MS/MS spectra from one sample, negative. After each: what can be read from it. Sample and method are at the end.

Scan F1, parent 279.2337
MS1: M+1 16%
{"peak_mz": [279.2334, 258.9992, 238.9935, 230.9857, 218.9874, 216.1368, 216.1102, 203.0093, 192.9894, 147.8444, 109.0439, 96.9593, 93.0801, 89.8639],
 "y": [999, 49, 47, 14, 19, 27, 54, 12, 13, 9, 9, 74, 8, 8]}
Tentative composition C18H31O2-. tR 293 s.

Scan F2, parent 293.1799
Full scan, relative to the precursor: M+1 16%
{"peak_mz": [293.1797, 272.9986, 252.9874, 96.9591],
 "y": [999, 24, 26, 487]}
C14H29O4S-; most likely C14H30O4S as [M-H]-. No structure assigned. tR 297 s.

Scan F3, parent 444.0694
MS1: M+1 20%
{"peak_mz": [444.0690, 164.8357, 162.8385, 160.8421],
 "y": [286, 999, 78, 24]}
Likely inorganic or metal-containing ion. (p = 0.80). tR 298 s.

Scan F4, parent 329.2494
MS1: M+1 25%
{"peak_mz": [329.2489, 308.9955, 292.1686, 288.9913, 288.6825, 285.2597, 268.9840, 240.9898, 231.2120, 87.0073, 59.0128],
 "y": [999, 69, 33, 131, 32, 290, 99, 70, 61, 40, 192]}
Probably FA 22:5, C22H34O2, as [M-H]-. tR 307 s.

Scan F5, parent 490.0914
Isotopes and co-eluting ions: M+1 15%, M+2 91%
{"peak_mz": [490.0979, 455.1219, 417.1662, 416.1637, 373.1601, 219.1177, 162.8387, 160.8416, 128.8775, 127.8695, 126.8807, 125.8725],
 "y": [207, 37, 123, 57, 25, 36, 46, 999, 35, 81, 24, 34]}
Likely inorganic or metal-containing ion. (p = 0.80). tR 307 s.

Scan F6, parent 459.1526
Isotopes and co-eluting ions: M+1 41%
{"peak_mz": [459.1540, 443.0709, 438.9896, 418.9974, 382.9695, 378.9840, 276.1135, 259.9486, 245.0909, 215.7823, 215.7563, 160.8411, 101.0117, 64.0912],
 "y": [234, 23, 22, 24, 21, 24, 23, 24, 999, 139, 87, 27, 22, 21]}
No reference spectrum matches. Ranked ion formulas (unconfirmed): C21H23N4O8- (score 0.22, explains 35%). tR 309 s.

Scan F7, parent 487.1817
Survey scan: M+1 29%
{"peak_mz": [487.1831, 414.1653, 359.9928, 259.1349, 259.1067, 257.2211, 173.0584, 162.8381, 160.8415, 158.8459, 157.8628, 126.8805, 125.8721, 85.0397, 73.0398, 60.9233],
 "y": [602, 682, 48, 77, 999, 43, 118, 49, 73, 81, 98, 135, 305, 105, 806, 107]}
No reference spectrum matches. Formula: undetermined. tR 311 s.

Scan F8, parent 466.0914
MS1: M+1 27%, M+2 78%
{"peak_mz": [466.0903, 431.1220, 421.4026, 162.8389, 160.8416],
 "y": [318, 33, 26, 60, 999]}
Likely inorganic or metal-containing ion. (p = 0.80). tR 311 s.

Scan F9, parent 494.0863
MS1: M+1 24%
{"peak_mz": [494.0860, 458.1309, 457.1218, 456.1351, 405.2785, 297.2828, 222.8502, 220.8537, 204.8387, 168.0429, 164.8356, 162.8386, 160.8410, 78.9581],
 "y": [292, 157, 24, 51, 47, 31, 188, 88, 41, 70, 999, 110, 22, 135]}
Likely inorganic or metal-containing ion. (p = 0.80). tR 314 s.

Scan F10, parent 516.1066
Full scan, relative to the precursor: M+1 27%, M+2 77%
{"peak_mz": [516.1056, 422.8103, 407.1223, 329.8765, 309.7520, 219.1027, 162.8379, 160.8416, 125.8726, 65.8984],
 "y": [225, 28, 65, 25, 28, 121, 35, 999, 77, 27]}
Likely inorganic or metal-containing ion. (p = 0.80). tR 317 s.

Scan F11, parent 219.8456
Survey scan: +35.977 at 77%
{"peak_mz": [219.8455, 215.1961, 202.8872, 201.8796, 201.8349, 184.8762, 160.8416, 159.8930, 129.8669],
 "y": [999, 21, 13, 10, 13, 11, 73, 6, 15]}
Likely inorganic or metal-containing ion. (p = 0.80). tR 336 s.

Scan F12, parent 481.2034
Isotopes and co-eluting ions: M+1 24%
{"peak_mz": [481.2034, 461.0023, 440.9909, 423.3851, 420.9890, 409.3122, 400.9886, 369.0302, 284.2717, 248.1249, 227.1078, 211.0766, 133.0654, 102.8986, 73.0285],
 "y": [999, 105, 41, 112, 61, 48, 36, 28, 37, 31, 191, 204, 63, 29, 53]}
[M-H]- of C31H30O5; a weak lead is bis[4-[2-(4-hydroxyphenyl)propan-2-yl]phenyl] carbonate, CC(C)(c1ccc(O)cc1)c1ccc(OC(=O)Oc2ccc(C(C)(C)c3ccc(O)cc3)cc2)cc1 or something close to it. tR 337 s.

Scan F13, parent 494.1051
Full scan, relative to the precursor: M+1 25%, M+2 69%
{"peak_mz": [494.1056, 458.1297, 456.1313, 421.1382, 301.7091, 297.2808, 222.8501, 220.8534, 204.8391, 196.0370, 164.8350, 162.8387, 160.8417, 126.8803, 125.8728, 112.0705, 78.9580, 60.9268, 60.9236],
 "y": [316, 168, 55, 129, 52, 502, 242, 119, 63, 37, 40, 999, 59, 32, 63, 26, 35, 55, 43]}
Likely inorganic or metal-containing ion. (p = 0.80). tR 341 s.

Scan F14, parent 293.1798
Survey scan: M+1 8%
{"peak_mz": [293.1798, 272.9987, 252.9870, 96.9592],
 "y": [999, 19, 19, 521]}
C14H29O4S-; most likely C14H30O4S as [M-H]-. No structure assigned. tR 353 s.

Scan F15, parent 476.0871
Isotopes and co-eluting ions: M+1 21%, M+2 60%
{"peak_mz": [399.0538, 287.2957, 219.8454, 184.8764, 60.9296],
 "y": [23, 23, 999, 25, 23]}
Likely inorganic or metal-containing ion. (p = 0.65). tR 356 s.

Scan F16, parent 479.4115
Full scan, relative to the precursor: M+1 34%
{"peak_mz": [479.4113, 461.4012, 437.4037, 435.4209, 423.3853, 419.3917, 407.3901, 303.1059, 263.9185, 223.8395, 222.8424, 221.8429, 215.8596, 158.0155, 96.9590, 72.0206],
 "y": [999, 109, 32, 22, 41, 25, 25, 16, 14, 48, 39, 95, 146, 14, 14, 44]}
Fragments: 461.4012 C30H53O3-, 423.3853 C27H51O3-. Tentative composition C30H55O4-. tR 357 s.

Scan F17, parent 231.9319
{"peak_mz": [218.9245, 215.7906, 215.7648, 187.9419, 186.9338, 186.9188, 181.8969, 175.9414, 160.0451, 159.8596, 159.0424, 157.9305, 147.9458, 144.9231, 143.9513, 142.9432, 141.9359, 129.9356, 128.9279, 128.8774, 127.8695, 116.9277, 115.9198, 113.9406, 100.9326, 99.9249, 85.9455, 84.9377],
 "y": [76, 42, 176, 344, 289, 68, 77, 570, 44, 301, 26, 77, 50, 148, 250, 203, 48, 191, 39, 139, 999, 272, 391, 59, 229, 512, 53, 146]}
Likely inorganic or metal-containing ion. (p = 0.80). tR 357 s.

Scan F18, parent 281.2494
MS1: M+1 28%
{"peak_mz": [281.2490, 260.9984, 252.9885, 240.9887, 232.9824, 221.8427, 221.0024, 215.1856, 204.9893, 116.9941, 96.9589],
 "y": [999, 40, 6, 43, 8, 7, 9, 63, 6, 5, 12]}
Tentative composition C18H33O2-. tR 360 s.

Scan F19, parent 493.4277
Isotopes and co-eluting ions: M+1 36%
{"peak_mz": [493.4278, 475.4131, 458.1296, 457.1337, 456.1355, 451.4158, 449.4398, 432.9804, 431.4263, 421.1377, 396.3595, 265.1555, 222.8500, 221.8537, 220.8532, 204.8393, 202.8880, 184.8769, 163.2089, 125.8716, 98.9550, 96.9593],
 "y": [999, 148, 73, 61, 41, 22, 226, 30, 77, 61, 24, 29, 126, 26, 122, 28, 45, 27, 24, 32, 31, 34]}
A weak lead: FA 31:2;O2, C31H58O4, [M-H]-. tR 361 s.

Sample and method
Organism or sample type: Danio rerio
MS platform: Thermo Q Exactive HF-X Orbitrap
Preparation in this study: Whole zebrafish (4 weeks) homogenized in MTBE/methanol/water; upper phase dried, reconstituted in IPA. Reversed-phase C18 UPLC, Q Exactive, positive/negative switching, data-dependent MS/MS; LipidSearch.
This injection: material: muscle; time: 4 weeks; method: reversed phase C18, positive/negative switching, lipidomics; genotype: wild type; chromatography: Reversed phase; ACQUITY UPLC BEH C18 (100 x 2.1mm,1.7um)
Project: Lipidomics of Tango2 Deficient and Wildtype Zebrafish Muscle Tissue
